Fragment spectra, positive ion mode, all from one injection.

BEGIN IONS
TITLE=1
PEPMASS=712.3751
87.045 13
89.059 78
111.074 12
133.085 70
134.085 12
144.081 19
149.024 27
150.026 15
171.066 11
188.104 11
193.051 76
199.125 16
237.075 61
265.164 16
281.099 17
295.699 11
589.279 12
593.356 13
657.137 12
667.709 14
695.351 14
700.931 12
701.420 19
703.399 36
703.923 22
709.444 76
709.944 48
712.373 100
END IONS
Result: Ion formula probably C32H58NO16+. This scan alone may not settle the call. Retention 233 s.

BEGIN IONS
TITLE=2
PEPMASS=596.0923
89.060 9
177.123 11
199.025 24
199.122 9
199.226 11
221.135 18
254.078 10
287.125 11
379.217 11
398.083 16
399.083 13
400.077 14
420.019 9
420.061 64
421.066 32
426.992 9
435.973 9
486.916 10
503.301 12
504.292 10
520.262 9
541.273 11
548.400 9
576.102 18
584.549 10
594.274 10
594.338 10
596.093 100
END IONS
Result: Precursor loses C6H8O6 to 420.061. Fragments with one fitting formula: 89.060 C4H9O2+. Formula: undetermined. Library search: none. Retention 249 s.

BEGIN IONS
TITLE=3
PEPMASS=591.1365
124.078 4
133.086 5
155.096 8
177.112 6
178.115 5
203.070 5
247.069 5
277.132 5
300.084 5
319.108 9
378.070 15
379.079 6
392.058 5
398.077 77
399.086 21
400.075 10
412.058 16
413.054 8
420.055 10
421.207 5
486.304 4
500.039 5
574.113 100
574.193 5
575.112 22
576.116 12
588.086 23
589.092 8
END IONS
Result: Ranked ion formulas (unconfirmed): C22H25F2N4O13+ 0.16; C27H28ClN2O11+ 0.09. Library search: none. Retention 248 s.

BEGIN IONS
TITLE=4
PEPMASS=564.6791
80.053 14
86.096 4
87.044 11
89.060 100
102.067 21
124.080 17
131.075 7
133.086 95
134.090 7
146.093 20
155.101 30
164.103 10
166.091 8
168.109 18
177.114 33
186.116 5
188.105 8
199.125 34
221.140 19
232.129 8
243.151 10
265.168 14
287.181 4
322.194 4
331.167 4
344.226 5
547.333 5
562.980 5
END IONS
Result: Fragments with one fitting formula: 89.060 C4H9O2+, 87.044 C4H7O2+. Formula: undetermined. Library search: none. Retention 243 s.

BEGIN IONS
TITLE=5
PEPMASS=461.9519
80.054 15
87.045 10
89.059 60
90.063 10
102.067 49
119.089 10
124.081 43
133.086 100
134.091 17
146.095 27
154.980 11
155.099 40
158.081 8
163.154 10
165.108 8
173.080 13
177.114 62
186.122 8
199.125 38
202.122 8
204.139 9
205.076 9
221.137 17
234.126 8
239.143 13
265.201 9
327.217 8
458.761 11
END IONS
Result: Fragments with one fitting formula: 158.081 C7H12NO3+, 146.095 C10H12N+, 89.059 C4H9O2+, 87.045 C4H7O2+. Formula: undetermined. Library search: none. Retention 235 s.

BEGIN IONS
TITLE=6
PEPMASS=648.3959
80.054 17
87.043 11 C4H7O2+
89.059 88 C4H9O2+
90.059 7
102.068 20
117.090 9
124.082 12
131.070 16 C6H11O3+
133.085 100
134.090 16
155.096 14
177.112 94
190.119 14
193.052 23 C13H7NO+•
199.125 26
221.139 48 C10H21O5+
243.152 57
265.162 23
309.187 13
325.132 7
327.204 8
342.707 7
626.384 7
637.363 10
642.382 9
645.890 27
646.384 15
646.887 7
END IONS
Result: Ion formula probably C32H58NO12+. This scan alone may not settle the call. Retention 231 s.

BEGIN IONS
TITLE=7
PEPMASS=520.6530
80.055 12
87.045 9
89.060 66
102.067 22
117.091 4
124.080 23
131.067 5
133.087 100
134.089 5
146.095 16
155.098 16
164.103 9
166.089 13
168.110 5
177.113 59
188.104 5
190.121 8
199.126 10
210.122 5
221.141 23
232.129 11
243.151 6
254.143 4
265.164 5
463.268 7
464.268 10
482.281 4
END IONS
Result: Fragments with one fitting formula: 89.060 C4H9O2+, 87.045 C4H7O2+. Formula: undetermined. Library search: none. Retention 240 s.

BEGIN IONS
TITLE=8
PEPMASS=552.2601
80.056 9
105.040 5
133.087 10
155.101 6
193.046 5 C8H10NaO4+
196.058 5 C7H11NNaO4+
200.027 5
204.775 5
207.062 6 C9H12NaO4+
215.068 5 C11H12NaO3+
254.138 5 C13H20NO4+
301.847 6
305.197 6
338.032 5
349.808 7
356.218 7 C20H31NNaO3+
363.157 6 C18H28NaO4S+
371.693 8
377.193 5
414.307 7
454.294 100 C26H41NNaO4+
455.300 23
456.291 10
473.303 9
498.874 5
520.967 7
545.316 7
549.280 9
END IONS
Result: Ion formula probably C26H43NNaO8S+. Class: Steroids and steroid derivatives. Retention 251 s.
Chance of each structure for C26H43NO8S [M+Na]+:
  0.14 CC(CCC(=O)NCC(=O)O)C1CCC2C3C(O)CC4CC(OS(=O)(=O)O)CCC4(C)C3CCC12C
  0.04 glycodeoxycholic acid 3-sulfate, CC(CCC(=O)NCC(=O)O)C1CCC2C3CCC4CC(OS(=O)(=O)O)CCC4(C)C3CC(O)C12C
  0.03 glycochenodeoxycholic acid 7-sulfate, CC(CCC(=O)NCC(=O)O)C1CCC2C3C(OS(=O)(=O)O)CC4CC(O)CCC4(C)C3CCC12C
  0.79 not listed

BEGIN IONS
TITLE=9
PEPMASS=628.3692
89.058 8
133.085 9
144.076 7
158.081 11 C7H12NO3+
183.115 5
199.148 6 C15H19+
209.133 9 C16H17+
211.149 5 C16H19+
213.162 8 C16H21+
215.130 9
227.145 12
227.179 6 C17H23+
319.243 18 C24H31+
337.253 52 C24H33O+
338.256 12
412.286 100
413.288 44
414.290 9
430.297 67 C26H40NO4+
431.298 21
432.301 8
448.305 71 C26H42NO5+
449.311 17
466.315 80 C26H44NO6+
467.316 27
621.711 5
623.352 4
628.376 5
END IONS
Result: Ion C32H54NO11+, likely [M+H]+ of C32H53NO11; structure open. Class: Steroids and steroid derivatives. This scan alone may not settle the call. Retention 246 s.
Chance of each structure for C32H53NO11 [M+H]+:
  0.07 CC(CCC(=O)NCC(=O)O)C1CCC2C3C(O)CC4CC(OC5OC(CO)C(O)C(O)C5O)CCC4(C)C3CC(O)C12C (in silico)
  0.05 CC(CCC(=O)NCC(=O)O)C1CCC2C3C(O)CC4CC(O)CCC4(C)C3CC(OC3OC(CO)C(O)C(O)C3O)C12C (in silico)
  0.88 not listed

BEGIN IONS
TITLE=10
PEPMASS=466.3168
80.054 8
89.060 21
117.093 7
124.080 8
133.087 46
144.079 6
146.096 9 C10H12N+
147.116 8 C11H15+
155.097 11
166.093 17
177.115 16
199.120 6
199.152 6
210.118 16
221.140 10
225.159 8
232.135 9
239.140 6
279.825 7
319.241 14 C24H31+
320.256 6
337.255 27
412.286 100 C26H38NO3+
413.293 26 C26H39NO3+•
414.292 9
430.296 43 C26H40NO4+
431.286 8
466.322 6
END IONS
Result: Tentatively glycocholic acid, CC(CCC(=O)NCC(=O)O)C1CCC2C3C(O)CC4CC(O)CCC4(C)C3CC(O)C12C or a related isomer (C26H43NO6, [M+H]+). Class: Steroids and steroid derivatives. Retention 233 s.
Chance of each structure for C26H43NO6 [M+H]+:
  0.05 glycohyocholic acid, CC(CCC(=O)NCC(=O)O)C1CCC2C3C(O)C(O)C4CC(O)CCC4(C)C3CCC12C
  0.05 glycocholic acid, CC(CCC(=O)NCC(=O)O)C1CCC2C3C(O)CC4CC(O)CCC4(C)C3CC(O)C12C
  0.03 CC(CCC(=O)NCC(=O)O)C1CCC2C3CC(O)C4C(O)CCCC4(C)C3CC(O)C12C
  0.87 not listed

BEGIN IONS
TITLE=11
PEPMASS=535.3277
80.055 16
87.043 8 C4H7O2+
89.060 68
102.068 25
117.092 7 C6H13O2+
124.080 29
131.070 8 C6H11O3+
133.087 100
134.089 6
146.094 18
155.101 26
166.092 7
168.107 7
177.112 71
178.114 8
188.103 8
199.128 19
221.139 18
243.152 16
265.167 12
413.265 7 C26H37O4+
462.264 9
480.274 5
498.288 10
499.287 6
516.298 7
520.268 7
533.290 6
END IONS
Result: Ion formula probably C30H47O8+. This scan alone may not settle the call. Retention 241 s.

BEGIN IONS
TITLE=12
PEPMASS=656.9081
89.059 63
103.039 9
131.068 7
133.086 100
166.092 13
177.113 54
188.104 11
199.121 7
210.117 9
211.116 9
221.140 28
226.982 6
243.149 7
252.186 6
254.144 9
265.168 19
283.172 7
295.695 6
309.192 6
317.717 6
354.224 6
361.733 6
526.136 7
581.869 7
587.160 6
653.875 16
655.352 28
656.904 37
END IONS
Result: Fragments with one fitting formula: 103.039 C4H7O3+, 89.059 C4H9O2+. Formula: undetermined. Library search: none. Retention 230 s.

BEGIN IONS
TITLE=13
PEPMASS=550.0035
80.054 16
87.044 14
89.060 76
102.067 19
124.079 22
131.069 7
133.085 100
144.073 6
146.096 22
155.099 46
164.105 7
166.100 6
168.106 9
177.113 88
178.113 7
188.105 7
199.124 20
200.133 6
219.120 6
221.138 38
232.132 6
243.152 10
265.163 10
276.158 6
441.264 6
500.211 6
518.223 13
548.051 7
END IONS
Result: Fragments with one fitting formula: 146.096 C10H12N+, 89.060 C4H9O2+, 87.044 C4H7O2+. Formula: undetermined. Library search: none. Retention 242 s.

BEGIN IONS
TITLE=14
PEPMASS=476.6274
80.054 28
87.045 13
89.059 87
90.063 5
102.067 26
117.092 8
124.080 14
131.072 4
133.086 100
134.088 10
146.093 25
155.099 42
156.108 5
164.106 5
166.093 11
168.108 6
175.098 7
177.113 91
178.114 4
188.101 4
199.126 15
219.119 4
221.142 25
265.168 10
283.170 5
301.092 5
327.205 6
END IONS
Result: Fragments with one fitting formula: 89.059 C4H9O2+, 87.045 C4H7O2+. Formula: undetermined. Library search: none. Retention 235 s.

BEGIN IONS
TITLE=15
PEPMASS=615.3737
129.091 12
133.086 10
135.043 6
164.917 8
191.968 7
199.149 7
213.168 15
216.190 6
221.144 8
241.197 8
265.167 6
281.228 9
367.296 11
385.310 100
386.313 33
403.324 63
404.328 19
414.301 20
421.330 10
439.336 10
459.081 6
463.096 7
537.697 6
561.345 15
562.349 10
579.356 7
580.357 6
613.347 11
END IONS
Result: Ion C32H55O11+, likely [M+H]+ of C32H54O11; structure open. Retention 262 s.

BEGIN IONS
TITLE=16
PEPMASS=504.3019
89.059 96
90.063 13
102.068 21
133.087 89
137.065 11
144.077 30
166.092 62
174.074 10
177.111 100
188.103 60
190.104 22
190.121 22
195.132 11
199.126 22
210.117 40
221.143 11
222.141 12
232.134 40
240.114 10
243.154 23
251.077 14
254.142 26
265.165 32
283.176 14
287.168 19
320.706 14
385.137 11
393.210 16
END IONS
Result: Ion formula probably C21H46NO12+. This scan alone may not settle the call. Retention 237 s.

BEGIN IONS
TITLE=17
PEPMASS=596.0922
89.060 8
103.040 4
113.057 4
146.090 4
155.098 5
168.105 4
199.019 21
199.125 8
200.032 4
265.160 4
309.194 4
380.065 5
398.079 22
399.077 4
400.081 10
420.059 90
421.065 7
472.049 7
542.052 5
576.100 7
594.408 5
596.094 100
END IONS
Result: Precursor loses C6H8O6 to 420.059. Fragments with one fitting formula: 89.060 C4H9O2+. Formula: undetermined. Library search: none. Retention 247 s.

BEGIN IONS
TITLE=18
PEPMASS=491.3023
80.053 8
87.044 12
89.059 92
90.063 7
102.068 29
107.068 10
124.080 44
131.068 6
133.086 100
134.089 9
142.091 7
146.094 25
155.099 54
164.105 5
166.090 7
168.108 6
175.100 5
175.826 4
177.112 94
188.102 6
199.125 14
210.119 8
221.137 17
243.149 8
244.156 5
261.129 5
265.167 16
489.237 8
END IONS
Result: Fragments with one fitting formula: 89.059 C4H9O2+, 87.044 C4H7O2+. Formula: undetermined. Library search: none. Retention 237 s.

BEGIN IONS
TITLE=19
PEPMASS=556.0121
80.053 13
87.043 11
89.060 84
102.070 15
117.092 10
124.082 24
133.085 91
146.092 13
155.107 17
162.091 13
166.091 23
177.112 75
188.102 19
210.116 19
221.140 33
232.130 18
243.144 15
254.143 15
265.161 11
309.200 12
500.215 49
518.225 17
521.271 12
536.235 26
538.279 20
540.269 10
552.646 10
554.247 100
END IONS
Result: Fragments with one fitting formula: 146.092 C5H12N3O2+, 89.060 C4H9O2+, 87.043 C4H7O2+. Formula: undetermined. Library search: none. Retention 242 s.

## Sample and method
Organism: Homo sapiens
Instrument: maXis impact HD
This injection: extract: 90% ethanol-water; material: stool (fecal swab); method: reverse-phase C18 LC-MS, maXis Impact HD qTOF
Project: American Gut Phase 1 - Metabolomics
